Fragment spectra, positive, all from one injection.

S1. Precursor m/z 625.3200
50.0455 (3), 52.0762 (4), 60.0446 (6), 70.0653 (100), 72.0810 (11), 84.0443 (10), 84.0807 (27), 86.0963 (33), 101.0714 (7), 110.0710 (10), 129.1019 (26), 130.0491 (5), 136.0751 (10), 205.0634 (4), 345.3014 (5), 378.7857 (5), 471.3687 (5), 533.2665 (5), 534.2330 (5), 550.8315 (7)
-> By mass alone: 136.0751 C8H10NO+, 129.1019 C6H13N2O+, 110.0710 C5H8N3+, 101.0714 C4H9N2O+, 86.0963 C5H12N+, 84.0807 C5H10N+, 84.0443 C4H6NO+, 72.0810 C4H10N+, 70.0653 C4H8N+, 60.0446 C2H6NO+. Formula: undetermined. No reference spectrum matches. RT = 174 s

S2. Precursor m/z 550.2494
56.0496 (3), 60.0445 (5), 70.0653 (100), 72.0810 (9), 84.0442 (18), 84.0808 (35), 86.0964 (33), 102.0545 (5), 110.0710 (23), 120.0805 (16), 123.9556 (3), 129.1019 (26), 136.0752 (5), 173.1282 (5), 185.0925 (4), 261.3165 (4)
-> Composition C25H36N5O9+; not identified further. A better scan would help confirm this. Confidence 0.97. RT = 151 s.
Annotated peaks: 60.0445 = C2H6NO+; 70.0653 = C4H8N+; 72.0810 = C4H10N+; 84.0442 = C4H6NO+; 84.0808 = C5H10N+; 86.0964 = C5H12N+; 102.0545 = C4H8NO2+; 110.0710 = C5H8N3+; 120.0805 = C8H10N+; 129.1019 = C6H13N2O+; 136.0752 = C8H10NO+; 173.1282 = C8H17N2O2+

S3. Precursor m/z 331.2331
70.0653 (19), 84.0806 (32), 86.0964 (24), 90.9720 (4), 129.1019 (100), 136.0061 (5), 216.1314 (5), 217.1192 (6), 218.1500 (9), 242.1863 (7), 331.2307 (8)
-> Ion C15H31N4O4+, likely [M+H]+ of C15H30N4O4; structure open. Confidence 0.98. RT = 58 s.
Annotated peaks: 70.0653 = C4H8N+; 84.0806 = C5H10N+; 86.0964 = C5H12N+; 129.1019 = C6H13N2O+; 218.1500 = C9H20N3O3+; 242.1863 = C12H24N3O2+ (loss of C3H7NO2); 331.2307 = C15H31N4O4+ precursor
Structure candidates for C15H30N4O4 [M+H]+, most likely first: Ile-Lys-Ala, CCC(C)C(N)C(=O)NC(CCCCN)C(=O)NC(C)C(=O)O (10%); Leu-Lys-Ala, CC(C)CC(N)C(=O)NC(CCCCN)C(=O)NC(C)C(=O)O (3%); not listed (87%)

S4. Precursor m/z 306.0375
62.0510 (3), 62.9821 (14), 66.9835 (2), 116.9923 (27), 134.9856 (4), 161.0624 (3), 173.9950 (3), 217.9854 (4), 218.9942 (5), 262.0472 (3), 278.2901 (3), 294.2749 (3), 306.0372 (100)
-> Losses from the precursor: CO2 to 262.0472, C5H8O4 to 173.9950. Formula: undetermined. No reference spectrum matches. RT = 189 s

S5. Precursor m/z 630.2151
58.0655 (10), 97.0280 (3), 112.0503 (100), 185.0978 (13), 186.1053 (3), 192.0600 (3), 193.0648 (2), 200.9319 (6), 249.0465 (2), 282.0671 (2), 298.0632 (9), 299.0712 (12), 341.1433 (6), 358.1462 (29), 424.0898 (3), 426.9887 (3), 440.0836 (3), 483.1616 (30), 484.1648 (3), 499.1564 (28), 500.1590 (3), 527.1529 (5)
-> By mass alone: 112.0503 C4H6N3O+, 58.0655 C3H8N+. Formula: undetermined. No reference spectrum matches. RT = 25 s

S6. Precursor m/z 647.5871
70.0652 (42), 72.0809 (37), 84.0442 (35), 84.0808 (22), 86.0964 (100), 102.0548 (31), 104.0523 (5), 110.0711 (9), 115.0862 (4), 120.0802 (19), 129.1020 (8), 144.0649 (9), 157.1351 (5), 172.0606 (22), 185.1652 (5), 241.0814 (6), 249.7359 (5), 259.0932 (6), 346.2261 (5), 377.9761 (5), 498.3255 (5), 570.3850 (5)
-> By mass alone: 144.0649 C6H10NO3+, 129.1020 C6H13N2O+, 120.0802 C8H10N+, 110.0711 C5H8N3+, 102.0548 C4H8NO2+, 86.0964 C5H12N+, 84.0808 C5H10N+, 84.0442 C4H6NO+, 72.0809 C4H10N+, 70.0652 C4H8N+. Tentative formulas, best first: C44H75N2O+ (score 0.12, explains 53%). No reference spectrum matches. RT = 225 s

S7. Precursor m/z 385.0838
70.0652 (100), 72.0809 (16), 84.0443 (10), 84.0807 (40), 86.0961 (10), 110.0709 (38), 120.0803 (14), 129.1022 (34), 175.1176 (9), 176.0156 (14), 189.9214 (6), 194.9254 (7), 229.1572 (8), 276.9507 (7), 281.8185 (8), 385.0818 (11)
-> By mass alone: 129.1022 C6H13N2O+, 120.0803 C8H10N+, 110.0709 C5H8N3+, 86.0961 C5H12N+, 84.0807 C5H10N+, 84.0443 C4H6NO+, 72.0809 C4H10N+, 70.0652 C4H8N+. Tentative formulas, best first: C11H21N4O7S2+ (score 0.13, explains 74%). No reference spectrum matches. RT = 31 s

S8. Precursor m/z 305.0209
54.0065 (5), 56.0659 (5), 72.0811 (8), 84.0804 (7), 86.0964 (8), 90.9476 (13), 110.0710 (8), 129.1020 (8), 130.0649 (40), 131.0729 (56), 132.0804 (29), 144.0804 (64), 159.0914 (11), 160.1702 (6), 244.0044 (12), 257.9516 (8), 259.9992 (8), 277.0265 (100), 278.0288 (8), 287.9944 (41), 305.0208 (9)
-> Losses from the precursor: NH3 to 287.9944, CO to 277.0265. By mass alone: 130.0649 C9H8N+, 86.0964 C5H12N+, 84.0804 C5H10N+, 72.0811 C4H10N+. Formula: undetermined. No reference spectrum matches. RT = 52 s

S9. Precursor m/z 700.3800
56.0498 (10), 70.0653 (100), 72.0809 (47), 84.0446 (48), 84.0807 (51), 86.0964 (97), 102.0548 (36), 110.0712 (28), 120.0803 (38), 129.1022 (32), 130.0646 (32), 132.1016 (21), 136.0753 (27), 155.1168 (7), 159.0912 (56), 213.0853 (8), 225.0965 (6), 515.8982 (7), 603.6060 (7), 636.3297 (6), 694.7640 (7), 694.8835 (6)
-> By mass alone: 159.0912 C10H11N2+, 136.0753 C8H10NO+, 132.1016 C6H14NO2+, 130.0646 C9H8N+, 129.1022 C6H13N2O+, 120.0803 C8H10N+, 110.0712 C5H8N3+, 102.0548 C4H8NO2+, 86.0964 C5H12N+, 84.0807 C5H10N+, 84.0446 C4H6NO+, 72.0809 C4H10N+, 70.0653 C4H8N+, 56.0498 C3H6N+. Formula: undetermined. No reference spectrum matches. RT = 227 s

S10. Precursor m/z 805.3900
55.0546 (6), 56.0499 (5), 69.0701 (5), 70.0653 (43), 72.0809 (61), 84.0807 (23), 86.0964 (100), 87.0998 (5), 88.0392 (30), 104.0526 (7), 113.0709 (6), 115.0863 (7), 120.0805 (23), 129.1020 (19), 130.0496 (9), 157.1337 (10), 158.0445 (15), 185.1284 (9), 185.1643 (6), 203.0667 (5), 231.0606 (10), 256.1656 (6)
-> By mass alone: 158.0445 C6H8NO4+, 157.1337 C8H17N2O+, 130.0496 C5H8NO3+, 129.1020 C6H13N2O+, 120.0805 C8H10N+, 115.0863 C5H11N2O+, 113.0709 C5H9N2O+, 88.0392 C3H6NO2+, 86.0964 C5H12N+, 84.0807 C5H10N+, 72.0809 C4H10N+, 70.0653 C4H8N+, 69.0701 C5H9+, 56.0499 C3H6N+, 55.0546 C4H7+. Formula: undetermined. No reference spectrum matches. RT = 220 s

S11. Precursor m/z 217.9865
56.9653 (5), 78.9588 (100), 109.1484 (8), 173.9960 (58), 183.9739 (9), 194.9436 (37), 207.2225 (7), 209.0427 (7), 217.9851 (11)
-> Likely inorganic or metal-containing ion. Confidence 0.80. RT = 66 s

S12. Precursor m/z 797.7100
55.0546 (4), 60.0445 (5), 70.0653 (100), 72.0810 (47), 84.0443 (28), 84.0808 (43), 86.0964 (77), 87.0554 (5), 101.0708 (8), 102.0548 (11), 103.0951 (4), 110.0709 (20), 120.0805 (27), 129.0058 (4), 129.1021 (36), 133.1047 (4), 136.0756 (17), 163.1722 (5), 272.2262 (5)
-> By mass alone: 136.0756 C8H10NO+, 129.1021 C6H13N2O+, 120.0805 C8H10N+, 110.0709 C5H8N3+, 102.0548 C4H8NO2+, 101.0708 C4H9N2O+, 86.0964 C5H12N+, 84.0808 C5H10N+, 84.0443 C4H6NO+, 72.0810 C4H10N+, 70.0653 C4H8N+. Formula: undetermined. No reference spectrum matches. RT = 235 s

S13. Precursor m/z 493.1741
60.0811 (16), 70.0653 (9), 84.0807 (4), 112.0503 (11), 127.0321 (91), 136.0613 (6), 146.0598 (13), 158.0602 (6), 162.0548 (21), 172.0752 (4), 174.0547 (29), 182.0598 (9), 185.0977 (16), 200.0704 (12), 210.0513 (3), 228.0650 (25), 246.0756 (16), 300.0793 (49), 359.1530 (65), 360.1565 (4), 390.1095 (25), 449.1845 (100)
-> Losses from the precursor: CO2 to 449.1845. By mass alone: 136.0613 C5H6N5+, 112.0503 C4H6N3O+, 70.0653 C4H8N+, 60.0811 C3H10N+. Tentative formulas, best first: C22H29N4O7S+ (score 0.22, explains 92%). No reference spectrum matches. RT = 25 s

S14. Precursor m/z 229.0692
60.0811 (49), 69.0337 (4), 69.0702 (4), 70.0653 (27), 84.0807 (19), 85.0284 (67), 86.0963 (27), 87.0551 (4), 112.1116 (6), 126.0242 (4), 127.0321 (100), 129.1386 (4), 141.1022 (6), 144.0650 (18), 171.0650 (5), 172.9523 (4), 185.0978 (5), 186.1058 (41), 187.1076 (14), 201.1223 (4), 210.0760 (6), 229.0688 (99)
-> Composition C9H10N4NaO2+; not identified further. Another ion of the same compound would help confirm this. RT = 32 s

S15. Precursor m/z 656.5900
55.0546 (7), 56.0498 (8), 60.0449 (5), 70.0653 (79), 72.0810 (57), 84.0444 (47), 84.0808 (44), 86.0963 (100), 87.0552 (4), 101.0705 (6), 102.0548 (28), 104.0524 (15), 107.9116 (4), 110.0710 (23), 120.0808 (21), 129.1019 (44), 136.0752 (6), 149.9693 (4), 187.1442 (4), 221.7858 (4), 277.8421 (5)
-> By mass alone: 136.0752 C8H10NO+, 129.1019 C6H13N2O+, 120.0808 C8H10N+, 110.0710 C5H8N3+, 102.0548 C4H8NO2+, 101.0705 C4H9N2O+, 86.0963 C5H12N+, 84.0808 C5H10N+, 84.0444 C4H6NO+, 72.0810 C4H10N+, 70.0653 C4H8N+, 56.0498 C3H6N+, 55.0546 C4H7+. Formula: undetermined. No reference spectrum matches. RT = 225 s

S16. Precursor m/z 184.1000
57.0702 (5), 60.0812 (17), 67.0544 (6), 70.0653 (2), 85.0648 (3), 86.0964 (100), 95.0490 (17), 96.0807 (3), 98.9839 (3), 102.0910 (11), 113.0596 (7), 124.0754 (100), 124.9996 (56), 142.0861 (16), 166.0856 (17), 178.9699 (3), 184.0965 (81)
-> By mass alone: 60.0812 C3H10N+. Formula: undetermined. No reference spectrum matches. RT = 33 s

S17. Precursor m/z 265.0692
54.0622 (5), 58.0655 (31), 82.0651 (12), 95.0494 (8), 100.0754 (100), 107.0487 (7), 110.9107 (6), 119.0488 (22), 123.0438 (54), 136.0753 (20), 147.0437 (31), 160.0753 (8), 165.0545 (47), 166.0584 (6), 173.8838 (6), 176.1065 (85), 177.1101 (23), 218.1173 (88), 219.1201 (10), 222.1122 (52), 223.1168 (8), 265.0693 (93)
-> Composition C12H10N4NaO2+; not identified further. Another ion of the same compound would help confirm this. RT = 192 s

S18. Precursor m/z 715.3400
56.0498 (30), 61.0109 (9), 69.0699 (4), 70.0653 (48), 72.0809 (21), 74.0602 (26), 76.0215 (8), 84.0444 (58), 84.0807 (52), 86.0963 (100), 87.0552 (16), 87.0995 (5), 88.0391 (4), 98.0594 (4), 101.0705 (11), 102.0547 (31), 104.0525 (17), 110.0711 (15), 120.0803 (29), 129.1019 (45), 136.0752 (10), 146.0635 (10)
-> By mass alone: 136.0752 C8H10NO+, 129.1019 C6H13N2O+, 120.0803 C8H10N+, 110.0711 C5H8N3+, 102.0547 C4H8NO2+, 101.0705 C4H9N2O+, 87.0552 C3H7N2O+, 86.0963 C5H12N+, 84.0807 C5H10N+, 84.0444 C4H6NO+, 74.0602 C3H8NO+, 72.0809 C4H10N+, 70.0653 C4H8N+, 56.0498 C3H6N+. Formula: undetermined. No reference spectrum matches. RT = 247 s

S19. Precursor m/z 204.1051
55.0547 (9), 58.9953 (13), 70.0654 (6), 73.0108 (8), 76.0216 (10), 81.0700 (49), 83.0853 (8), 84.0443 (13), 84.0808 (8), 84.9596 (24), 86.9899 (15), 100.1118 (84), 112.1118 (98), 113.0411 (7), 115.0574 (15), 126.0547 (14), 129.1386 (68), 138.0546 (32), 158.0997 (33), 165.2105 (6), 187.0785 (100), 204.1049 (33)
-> Ion C9H18NO2S+, likely [M+H]+ of C9H17NO2S; structure open. Class: Carboxylic acids and derivatives. A better scan would help confirm this. Confidence 0.81. RT = 172 s.
Annotated peaks: 55.0547 = C4H7+; 58.9953 = C2H3S+; 70.0654 = C4H8N+; 73.0108 = C3H5S+; 76.0216 = C2H6NS+; 81.0700 = C6H9+; 83.0853 = C6H11+; 84.0443 = C4H6NO+; 84.0808 = C5H10N+; 86.9899 = C3H3OS+; 100.1118 = C6H14N+; 112.1118 = C7H14N+ (loss of C2H4O2S); 113.0411 = C6H9S+ (loss of C3H9NO2); 115.0574 = C6H11S+ (loss of C3H7NO2); 126.0547 = C6H8NO2+ (loss of C3H10S); 158.0997 = C8H16NS+ (loss of CH2O2); 187.0785 = C9H15O2S+ (loss of NH3); 204.1049 = C9H18NO2S+ precursor
Structure candidates for C9H17NO2S [M+H]+, most likely first: 2-pentyl-1,3-thiazolidine-4-carboxylic acid, CCCCCC1NC(C(=O)O)CS1 (31%); 2-pentan-2-yl-1,3-thiazolidine-4-carboxylic acid, CCCC(C)C1NC(C(=O)O)CS1 (14%); not listed (55%)

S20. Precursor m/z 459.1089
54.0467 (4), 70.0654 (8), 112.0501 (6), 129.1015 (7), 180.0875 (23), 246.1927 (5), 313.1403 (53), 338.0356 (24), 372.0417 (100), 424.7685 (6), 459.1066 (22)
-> By mass alone: 112.0501 C4H6N3O+, 70.0654 C4H8N+. Formula: undetermined. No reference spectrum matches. RT = 36 s

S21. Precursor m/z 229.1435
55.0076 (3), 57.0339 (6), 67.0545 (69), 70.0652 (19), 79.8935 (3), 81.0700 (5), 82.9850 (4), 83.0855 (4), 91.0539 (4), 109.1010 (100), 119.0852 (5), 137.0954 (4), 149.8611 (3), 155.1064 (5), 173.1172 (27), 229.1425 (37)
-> By mass alone: 173.1172 C9H17O3+, 155.1064 C9H15O2+, 109.1010 C8H13+, 70.0652 C4H8N+, 67.0545 C5H7+, 57.0339 C3H5O+. Formula: undetermined. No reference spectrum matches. RT = 193 s

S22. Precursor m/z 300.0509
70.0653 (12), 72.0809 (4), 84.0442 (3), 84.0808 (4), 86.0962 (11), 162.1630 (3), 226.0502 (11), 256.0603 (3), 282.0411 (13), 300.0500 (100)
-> Losses from the precursor: H2O to 282.0411, CO2 to 256.0603, C2H2O3 to 226.0502. By mass alone: 86.0962 C5H12N+, 84.0808 C5H10N+, 84.0442 C4H6NO+, 72.0809 C4H10N+, 70.0653 C4H8N+. Tentative formulas, best first: C10H15NNaO6S+ (score 0.26, explains 93%). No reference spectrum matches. RT = 147 s

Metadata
Species: Mus musculus
Mass spectrometer: Q Exactive
Preparation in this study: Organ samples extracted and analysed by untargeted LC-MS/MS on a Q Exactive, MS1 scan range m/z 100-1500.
Sample: sex: female; material: spleen
Study: ABX 3D Mouse Plates 22-28
Repository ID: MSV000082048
